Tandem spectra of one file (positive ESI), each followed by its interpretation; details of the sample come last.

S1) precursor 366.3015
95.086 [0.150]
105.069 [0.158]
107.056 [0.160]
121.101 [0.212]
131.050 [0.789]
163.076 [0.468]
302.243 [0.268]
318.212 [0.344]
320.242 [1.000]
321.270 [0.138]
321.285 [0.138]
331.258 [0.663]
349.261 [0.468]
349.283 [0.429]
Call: Ion formula probably C22H40NO3+. A better scan would help confirm this. Much of the strong signal is not assigned to this ion. Retention 7.4 min.

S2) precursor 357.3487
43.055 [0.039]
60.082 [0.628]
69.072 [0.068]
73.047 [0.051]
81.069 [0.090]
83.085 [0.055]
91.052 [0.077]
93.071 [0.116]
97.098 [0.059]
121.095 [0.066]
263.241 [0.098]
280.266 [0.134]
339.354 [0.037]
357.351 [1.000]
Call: Ion formula probably C21H45N2O2+. A better scan would help confirm this. Retention 7.4 min.
Fragment ions: 357.351 precursor; 280.266 C18H34NO+ (C3H11NO lost); 93.071 C7H9+; 91.052 C2H7N2O2+; 83.085 C6H11+; 81.069 C6H9+; 60.082 C3H10N+; 43.055 C3H7+

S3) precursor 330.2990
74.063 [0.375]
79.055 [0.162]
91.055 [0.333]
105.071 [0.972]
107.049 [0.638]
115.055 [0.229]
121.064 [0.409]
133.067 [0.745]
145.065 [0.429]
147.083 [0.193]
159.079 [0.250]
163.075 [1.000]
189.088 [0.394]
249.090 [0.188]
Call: Ion formula probably C19H40NO3+. Retention 7.4 min.

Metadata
Instrument: TripleTOF 5600
Run type: pooled QC
Method: positive mode, TripleTOF 5600
Dataset: Nitrogen deposition soil samples
Tags: untargeted soil metabolomics
MassIVE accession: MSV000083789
